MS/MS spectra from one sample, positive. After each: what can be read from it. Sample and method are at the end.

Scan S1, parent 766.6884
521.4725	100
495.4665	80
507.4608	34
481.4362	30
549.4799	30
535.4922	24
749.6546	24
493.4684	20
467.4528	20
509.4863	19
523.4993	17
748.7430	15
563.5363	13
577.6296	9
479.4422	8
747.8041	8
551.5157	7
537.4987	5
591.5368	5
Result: Ion formula probably C47H92NO6+. Retention time: 26.8 min.

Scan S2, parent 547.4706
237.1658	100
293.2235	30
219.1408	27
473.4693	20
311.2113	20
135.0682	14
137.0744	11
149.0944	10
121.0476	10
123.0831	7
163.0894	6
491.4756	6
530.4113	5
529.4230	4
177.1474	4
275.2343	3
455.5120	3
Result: Ion formula C35H63O4+; adduct and structure open. A better scan would help confirm this. Retention time: 26.8 min.

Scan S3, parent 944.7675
623.5595	100	C39H75O5+
927.8544	46
625.6103	21	C40H81O4+
647.5857	11	C41H77NO4+•
337.2998	10
927.1495	8
599.7077	4
645.5362	4
339.3219	4
909.8380	4
621.5968	4
269.2419	3
287.2135	3
Result: Ion formula probably C61H102NO6+. Retention time: 26.8 min.

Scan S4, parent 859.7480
261.2198	100	C18H29O+
841.8434	84
95.0847	77	C7H11+
457.3317	73	C29H45O4+
123.1163	67	C9H15+
165.0911	58	C10H13O2+
841.7271	56
353.1509	54
296.3309	52	C20H42N+
585.3798	45
93.0700	42	C7H9+
131.0371	40	C8H5NO+•
103.9820	39
153.0771	38	C8H11NO2+•
420.8499	37
804.4399	36
220.7871	31
Result: Ion formula probably C53H99N2O6+. Another ion of the same compound would help confirm this. Estimated probability 0.66. Retention time: 26.8 min.

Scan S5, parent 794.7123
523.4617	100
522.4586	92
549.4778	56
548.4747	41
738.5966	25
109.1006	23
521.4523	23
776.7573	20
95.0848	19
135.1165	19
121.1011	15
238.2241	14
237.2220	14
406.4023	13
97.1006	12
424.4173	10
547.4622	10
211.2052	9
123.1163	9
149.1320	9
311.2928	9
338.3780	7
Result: Ion formula C49H94NO6+; adduct and structure open. What was isolated is the M+2 isotope of that ion. Retention time: 26.8 min.

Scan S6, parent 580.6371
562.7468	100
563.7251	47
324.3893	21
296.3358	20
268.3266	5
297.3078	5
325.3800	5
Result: Reads as inorganic or metal-containing ion. Estimated probability 0.80. Retention time: 26.9 min.

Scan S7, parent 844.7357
573.5329	100
827.7894	48
547.5451	42	C37H71O2+
809.7909	5
575.5583	3
545.4961	3
Result: Ion formula probably C53H98NO6+. A better scan would help confirm this. Estimated probability 0.69. Retention time: 26.9 min.

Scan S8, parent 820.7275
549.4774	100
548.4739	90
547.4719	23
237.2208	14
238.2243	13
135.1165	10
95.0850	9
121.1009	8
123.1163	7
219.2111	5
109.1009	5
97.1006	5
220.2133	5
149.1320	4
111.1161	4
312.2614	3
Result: Fragments with one fitting formula: 135.1165 C10H15+, 123.1163 C9H15+, 121.1009 C9H13+, 95.0850 C7H11+. Formula: undetermined. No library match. Retention time: 26.9 min.

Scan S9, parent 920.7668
903.7330	100
599.5526	97	C44H71+
623.5120	31	C37H69NO6+•
601.5403	12	C36H73O6+
625.5798	9
885.8761	8
621.4686	7
597.6014	6
337.2547	4
287.1854	3
649.6465	3
Result: Ion formula probably C59H102NO6+. Estimated probability 0.78. Retention time: 26.9 min.

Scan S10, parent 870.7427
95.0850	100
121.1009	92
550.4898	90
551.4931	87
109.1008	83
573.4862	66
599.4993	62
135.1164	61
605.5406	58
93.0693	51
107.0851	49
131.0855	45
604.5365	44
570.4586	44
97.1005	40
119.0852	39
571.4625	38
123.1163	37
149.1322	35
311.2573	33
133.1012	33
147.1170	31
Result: Ion formula probably C55H98NO6+. What was isolated is the M+2 isotope of that ion. Estimated probability 0.55. Retention time: 26.9 min.

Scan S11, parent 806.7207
535.5423	100	C36H71O2+
547.5263	47
789.7996	16
521.5328	9
549.5591	7	C37H73O2+
561.5806	5
788.9180	4
Result: Ion formula probably C50H96NO6+. Retention time: 27.0 min.

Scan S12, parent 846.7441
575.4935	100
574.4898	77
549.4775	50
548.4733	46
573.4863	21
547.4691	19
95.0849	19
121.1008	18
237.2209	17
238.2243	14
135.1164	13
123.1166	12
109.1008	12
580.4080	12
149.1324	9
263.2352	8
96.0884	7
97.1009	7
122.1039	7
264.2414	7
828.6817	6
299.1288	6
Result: Ion formula C53H98NO6+; adduct and structure open. What was isolated is the M+2 isotope of that ion. Retention time: 27.0 min.

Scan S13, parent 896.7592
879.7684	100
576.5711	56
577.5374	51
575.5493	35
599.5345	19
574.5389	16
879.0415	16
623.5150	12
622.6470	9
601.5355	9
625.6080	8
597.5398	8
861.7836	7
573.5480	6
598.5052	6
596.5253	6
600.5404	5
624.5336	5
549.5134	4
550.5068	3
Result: Ion formula probably C57H100NO6+. What was isolated is the M+2 isotope of that ion. Retention time: 27.0 min.

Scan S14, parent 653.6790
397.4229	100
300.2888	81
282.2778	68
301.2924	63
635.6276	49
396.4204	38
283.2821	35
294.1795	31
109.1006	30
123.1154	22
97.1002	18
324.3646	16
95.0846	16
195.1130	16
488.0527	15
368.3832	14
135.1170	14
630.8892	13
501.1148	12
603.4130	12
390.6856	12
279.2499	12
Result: Fragments with one fitting formula: 135.1170 C10H15+, 109.1006 C8H13+, 97.1002 C7H13+, 95.0846 C7H11+. Formula: undetermined. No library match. Retention time: 27.0 min.

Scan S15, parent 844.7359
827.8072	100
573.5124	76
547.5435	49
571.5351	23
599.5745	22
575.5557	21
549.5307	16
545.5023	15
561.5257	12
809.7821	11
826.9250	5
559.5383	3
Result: Ion formula probably C53H98NO6+. Retention time: 27.1 min.

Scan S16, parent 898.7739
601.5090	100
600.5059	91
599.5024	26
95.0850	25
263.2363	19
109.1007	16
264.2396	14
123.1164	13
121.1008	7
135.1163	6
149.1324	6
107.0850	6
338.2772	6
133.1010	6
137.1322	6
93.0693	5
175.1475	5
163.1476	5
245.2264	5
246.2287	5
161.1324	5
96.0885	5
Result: Ion formula C57H102NO6+; adduct and structure open. What was isolated is the M+2 isotope of that ion. Retention time: 27.1 min.

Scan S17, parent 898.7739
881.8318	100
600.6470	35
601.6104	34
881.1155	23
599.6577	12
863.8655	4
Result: Ion formula probably C57H102NO6+. What was isolated is the M+2 isotope of that ion. Retention time: 27.1 min.

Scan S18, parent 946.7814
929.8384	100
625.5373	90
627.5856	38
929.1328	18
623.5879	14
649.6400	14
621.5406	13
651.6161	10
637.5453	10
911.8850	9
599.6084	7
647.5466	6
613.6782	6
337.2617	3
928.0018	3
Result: Ion formula probably C61H104NO6+. Retention time: 27.1 min.

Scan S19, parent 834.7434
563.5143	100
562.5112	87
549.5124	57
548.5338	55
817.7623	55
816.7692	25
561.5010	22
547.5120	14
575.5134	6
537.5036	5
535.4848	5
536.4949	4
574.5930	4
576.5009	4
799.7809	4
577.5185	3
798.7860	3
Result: Ion formula probably C52H98NO6+. What was isolated is the M+2 isotope of that ion. Retention time: 27.1 min.

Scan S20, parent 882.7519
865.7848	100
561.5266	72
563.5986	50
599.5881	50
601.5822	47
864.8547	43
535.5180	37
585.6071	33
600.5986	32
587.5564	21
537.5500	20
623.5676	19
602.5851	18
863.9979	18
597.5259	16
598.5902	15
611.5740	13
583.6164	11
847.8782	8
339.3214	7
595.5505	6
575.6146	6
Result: Ion formula probably C56H100NO6+. Retention time: 27.1 min.

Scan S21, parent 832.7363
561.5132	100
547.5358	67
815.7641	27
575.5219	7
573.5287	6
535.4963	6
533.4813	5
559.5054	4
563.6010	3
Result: Ion formula probably C52H98NO6+. A better scan would help confirm this. Retention time: 27.2 min.

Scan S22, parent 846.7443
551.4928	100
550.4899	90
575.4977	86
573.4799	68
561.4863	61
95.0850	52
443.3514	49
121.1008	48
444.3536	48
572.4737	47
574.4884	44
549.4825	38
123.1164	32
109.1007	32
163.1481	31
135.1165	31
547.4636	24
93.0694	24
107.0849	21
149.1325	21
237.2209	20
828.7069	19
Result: Ion formula probably C53H98NO6+. What was isolated is the M+2 isotope of that ion. Retention time: 27.2 min.

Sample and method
Source given for the study: soil microbial community
Mass spectrometer: LTQ Orbitrap Velos Pro
Treatment: rewetting with water to 19% gravimetric water
Method: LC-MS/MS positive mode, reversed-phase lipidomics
Material: arid grassland soil
Time: 90 min after wet-up
Data set: Influence of drought and wet-up on the soil lipidome (PNNL Soils SFA)
MassIVE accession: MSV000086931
